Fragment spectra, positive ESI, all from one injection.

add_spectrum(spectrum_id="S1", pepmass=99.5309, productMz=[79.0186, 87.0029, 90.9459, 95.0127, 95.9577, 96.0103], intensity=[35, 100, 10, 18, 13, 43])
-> Unknown. RT 176 s.

add_spectrum(spectrum_id="S2", pepmass=504.3094, productMz=[79.0212, 79.0548, 104.1050, 105.0705, 109.1021, 119.0808, 133.1006, 135.1168, 146.9807, 155.0878, 184.0720, 204.0197, 214.9794, 216.9770, 249.0347, 361.2752, 362.2599, 363.2881, 364.2920, 365.3004, 387.1064, 458.0478, 481.7307, 484.2719, 494.7359, 501.4510, 502.2914, 504.3125], intensity=[5, 5, 9, 4, 4, 4, 5, 11, 4, 4, 14, 4, 5, 4, 6, 21, 6, 100, 31, 4, 5, 6, 5, 9, 4, 5, 21, 15], assignment=["", "C6H7+", "", "C8H9+", "C8H13+", "", "C10H13+", "C10H15+", "", "", "C5H15NO4P+", "", "", "", "", "C23H37O3+", "", "C23H39O3+", "", "", "", "", "", "", "", "", "", "C25H47NO7P+ (precursor)"])
-> Best ion formula, uncertain: C25H47NO7P+. Class: Glycerophospholipids. RT 259 s.

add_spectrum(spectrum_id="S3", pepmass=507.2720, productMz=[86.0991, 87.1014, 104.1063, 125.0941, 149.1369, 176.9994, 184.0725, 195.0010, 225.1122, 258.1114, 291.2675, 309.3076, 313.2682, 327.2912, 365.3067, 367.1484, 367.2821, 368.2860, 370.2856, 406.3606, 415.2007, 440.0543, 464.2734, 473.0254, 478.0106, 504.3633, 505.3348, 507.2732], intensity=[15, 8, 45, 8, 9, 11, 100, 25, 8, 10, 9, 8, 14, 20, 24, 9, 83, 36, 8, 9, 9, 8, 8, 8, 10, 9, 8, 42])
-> By mass alone: 104.1063 C5H14NO+. RT 298 s.

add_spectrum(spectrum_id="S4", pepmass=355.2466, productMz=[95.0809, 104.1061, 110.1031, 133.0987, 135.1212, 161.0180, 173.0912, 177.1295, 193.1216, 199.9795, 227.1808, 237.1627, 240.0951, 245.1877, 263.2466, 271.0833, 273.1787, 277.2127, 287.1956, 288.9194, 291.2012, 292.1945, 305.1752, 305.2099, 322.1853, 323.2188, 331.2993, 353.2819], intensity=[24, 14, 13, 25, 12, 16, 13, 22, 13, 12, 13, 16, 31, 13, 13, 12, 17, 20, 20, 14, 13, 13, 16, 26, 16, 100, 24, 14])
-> Best ion formula, uncertain: C20H35O5+. Much of the strong signal is not assigned to this ion. RT 316 s.

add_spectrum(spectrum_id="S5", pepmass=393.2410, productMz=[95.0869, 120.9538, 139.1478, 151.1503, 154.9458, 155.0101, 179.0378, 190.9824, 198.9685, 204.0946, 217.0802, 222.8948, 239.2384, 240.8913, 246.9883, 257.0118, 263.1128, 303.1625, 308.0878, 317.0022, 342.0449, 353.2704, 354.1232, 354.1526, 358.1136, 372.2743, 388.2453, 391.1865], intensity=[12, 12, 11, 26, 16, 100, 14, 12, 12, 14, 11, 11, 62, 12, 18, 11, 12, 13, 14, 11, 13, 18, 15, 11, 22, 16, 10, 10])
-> Best ion formula, uncertain: C19H38O6P+. Much of the strong signal is not assigned to this ion. RT 323 s.

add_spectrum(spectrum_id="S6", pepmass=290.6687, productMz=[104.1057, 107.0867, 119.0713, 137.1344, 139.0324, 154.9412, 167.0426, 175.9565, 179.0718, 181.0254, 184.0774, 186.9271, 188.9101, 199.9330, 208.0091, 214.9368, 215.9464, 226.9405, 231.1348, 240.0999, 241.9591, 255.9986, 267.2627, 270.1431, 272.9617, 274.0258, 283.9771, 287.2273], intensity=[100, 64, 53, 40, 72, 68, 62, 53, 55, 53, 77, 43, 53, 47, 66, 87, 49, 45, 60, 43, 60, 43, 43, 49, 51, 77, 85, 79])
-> No confident match or formula. RT 326 s.

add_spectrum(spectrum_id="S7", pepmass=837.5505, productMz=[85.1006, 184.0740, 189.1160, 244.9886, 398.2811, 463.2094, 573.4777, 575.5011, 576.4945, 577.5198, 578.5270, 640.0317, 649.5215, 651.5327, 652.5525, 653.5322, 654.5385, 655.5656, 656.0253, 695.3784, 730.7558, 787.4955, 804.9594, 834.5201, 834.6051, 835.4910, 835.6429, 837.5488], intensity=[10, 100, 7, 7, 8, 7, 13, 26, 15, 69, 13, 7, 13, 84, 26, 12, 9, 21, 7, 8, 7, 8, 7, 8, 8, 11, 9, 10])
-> A weak lead: PS 40:6, C46H78NO10P, [M+H]+. The selected precursor is its M+1 isotope peak. RT 446 s.

add_spectrum(spectrum_id="S8", pepmass=744.5519, productMz=[86.1010, 120.9642, 125.0005, 145.9995, 161.1280, 164.0028, 182.0226, 184.0730, 185.0767, 266.2846, 279.2735, 339.2878, 385.2720, 386.2803, 583.5095, 600.5076, 601.5159, 602.5259, 603.5293, 604.5406, 605.5038, 605.5461, 606.5567, 703.4635, 704.4686, 741.5179, 742.5312, 744.5617], intensity=[3, 4, 7, 4, 4, 8, 5, 100, 5, 3, 6, 4, 15, 4, 6, 8, 30, 24, 9, 4, 13, 12, 6, 12, 8, 6, 19, 21], assignment=["", "", "C2H6O4P+", "", "", "", "", "C5H15NO4P+", "", "", "", "", "", "", "C39H67O3+", "C35H71NO4P+", "C39H69O4+", "C35H73NO4P+", "", "", "C38H70O3P+", "C39H73O4+", "", "", "", "", "", ""])
-> Best ion formula, uncertain: C41H79NO8P+. Class: Glycerophospholipids. RT 747 s.

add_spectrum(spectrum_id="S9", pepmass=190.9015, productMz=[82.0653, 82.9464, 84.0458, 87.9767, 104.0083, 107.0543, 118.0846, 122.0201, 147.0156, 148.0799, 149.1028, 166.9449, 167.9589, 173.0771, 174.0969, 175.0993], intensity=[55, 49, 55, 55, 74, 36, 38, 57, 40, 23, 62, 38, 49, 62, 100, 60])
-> No annotation. RT 799 s.

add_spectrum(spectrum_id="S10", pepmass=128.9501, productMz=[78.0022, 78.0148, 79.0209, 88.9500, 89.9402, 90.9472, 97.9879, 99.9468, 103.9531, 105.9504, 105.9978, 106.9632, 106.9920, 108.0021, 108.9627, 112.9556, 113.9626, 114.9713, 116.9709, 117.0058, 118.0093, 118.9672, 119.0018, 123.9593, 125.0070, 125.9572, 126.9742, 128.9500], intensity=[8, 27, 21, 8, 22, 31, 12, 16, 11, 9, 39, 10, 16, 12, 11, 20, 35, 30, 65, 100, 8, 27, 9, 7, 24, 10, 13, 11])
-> Best ion formula, uncertain: C2H3Cl2O2+. A better scan would help confirm this. Much of the strong signal is not assigned to this ion. RT 901 s.

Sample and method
Source: Mus musculus
Instrument: maXis
Preparation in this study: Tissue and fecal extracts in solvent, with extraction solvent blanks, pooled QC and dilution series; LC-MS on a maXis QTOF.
Dataset: CalTech murine model autism study
Repository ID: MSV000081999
